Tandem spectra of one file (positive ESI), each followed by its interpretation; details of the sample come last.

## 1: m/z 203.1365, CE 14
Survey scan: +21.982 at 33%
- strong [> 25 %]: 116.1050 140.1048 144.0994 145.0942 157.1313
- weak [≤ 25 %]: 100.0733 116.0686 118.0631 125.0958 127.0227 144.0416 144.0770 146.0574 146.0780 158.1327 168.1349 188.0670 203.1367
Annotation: Ion formula probably C9H19N2O3+. Another ion of the same compound would help confirm this. Some main peaks are unassigned, so the spectrum may be mixed. RT 1.4 min.

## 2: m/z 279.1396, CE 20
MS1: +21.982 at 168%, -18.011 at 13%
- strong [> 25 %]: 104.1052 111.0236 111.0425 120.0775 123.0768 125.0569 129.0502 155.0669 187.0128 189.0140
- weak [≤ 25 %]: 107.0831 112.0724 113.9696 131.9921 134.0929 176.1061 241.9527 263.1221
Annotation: By mass alone: 104.1052 C5H14NO+. RT 2.7 min.

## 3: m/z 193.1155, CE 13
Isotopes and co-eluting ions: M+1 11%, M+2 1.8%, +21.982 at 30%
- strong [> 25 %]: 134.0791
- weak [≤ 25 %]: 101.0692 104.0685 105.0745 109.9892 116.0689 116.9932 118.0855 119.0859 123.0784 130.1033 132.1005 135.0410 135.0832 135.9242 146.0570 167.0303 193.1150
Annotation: By mass alone: 116.0689 C5H10NO2+, 101.0692 C4H9N2O+. RT 1.5 min.

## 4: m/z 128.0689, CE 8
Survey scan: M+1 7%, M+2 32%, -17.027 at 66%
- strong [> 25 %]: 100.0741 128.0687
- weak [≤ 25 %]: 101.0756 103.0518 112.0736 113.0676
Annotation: Ion formula probably C6H10NO2+. Another ion of the same compound would help confirm this. Estimated probability 0.84. RT 1.6 min.
Peaks: 128.0687 C6H10NO2+ precursor; 100.0741 C5H10NO+ (loss of CO)

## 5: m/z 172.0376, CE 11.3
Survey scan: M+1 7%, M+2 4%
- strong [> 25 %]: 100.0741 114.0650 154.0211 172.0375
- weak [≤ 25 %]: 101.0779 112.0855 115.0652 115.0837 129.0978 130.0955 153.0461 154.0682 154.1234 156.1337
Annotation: Not annotated. RT 1.3 min.

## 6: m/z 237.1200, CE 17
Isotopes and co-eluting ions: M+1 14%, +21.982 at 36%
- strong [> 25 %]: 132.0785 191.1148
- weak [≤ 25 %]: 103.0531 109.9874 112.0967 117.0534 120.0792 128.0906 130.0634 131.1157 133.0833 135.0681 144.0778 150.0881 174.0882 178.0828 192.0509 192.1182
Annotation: Losses from the precursor: CH2O2 to 191.1148. By mass alone: 130.0634 C9H8N+. RT 1.4 min.

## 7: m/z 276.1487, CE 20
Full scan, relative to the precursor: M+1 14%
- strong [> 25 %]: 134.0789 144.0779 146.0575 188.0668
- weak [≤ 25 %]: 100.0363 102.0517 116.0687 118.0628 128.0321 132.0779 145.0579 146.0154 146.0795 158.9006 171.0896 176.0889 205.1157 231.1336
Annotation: By mass alone: 171.0896 C11H11N2+. RT 1.4 min.

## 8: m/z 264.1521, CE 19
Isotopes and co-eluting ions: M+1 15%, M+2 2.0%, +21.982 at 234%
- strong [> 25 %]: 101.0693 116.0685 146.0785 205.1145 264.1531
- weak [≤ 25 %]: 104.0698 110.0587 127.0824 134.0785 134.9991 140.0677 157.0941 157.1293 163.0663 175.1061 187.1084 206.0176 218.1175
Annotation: By mass alone: 101.0693 C4H9N2O+. RT 1.2 min.

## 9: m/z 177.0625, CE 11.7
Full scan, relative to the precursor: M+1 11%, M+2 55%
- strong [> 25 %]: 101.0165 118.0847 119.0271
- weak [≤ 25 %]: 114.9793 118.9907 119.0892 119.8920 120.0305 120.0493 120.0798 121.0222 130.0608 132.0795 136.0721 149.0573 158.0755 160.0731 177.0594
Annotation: No confident match or formula. RT 2.0 min.

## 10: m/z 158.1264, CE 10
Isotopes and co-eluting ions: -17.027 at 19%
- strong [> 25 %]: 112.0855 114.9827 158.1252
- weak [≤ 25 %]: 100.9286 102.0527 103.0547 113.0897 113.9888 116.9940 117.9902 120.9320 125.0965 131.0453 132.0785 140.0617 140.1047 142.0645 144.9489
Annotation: Losses from the precursor: C2H6O to 112.0855. By mass alone: 112.0855 C5H10N3+. RT 2.4 min.

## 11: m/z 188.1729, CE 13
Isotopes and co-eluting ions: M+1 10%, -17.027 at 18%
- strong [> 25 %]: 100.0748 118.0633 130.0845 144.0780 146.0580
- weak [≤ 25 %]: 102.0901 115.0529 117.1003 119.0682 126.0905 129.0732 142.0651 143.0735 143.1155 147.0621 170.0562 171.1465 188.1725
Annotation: Losses from the precursor: NH3 to 171.1465, C2H7N to 143.1155. RT 1.3 min.

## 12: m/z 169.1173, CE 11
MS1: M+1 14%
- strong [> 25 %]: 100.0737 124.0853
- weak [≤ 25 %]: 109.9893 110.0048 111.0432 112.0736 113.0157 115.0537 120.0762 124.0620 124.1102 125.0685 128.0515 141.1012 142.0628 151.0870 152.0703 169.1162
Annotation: By mass alone: 124.1102 C8H14N+, 124.0853 C6H10N3+. RT 1.5 min.

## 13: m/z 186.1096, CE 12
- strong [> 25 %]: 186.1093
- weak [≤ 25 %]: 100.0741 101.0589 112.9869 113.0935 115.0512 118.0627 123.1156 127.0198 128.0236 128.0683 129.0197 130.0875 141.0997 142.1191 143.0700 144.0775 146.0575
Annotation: By mass alone: 123.1156 C9H15+. RT 2.7 min.

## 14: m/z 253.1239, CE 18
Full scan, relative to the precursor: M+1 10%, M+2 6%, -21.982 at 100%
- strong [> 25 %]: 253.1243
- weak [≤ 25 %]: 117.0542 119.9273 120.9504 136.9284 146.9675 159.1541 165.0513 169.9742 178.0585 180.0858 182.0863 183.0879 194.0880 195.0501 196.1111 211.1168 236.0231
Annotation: Unassigned. RT 1.5 min.

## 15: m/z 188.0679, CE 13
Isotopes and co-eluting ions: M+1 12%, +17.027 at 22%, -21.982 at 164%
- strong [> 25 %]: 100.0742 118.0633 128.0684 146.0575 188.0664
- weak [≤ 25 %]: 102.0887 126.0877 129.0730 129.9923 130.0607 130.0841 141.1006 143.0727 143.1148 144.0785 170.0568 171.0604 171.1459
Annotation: Losses from the precursor: H2O to 170.0568, C2H2O to 146.0575, CO2 to 144.0785. By mass alone: 118.0633 C8H8N+. RT 1.5 min.

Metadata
Source: Homo sapiens
Acquired on: Agilent 6550 QTOF
Material: follicular fluid
Method: RPLC positive mode
Sample: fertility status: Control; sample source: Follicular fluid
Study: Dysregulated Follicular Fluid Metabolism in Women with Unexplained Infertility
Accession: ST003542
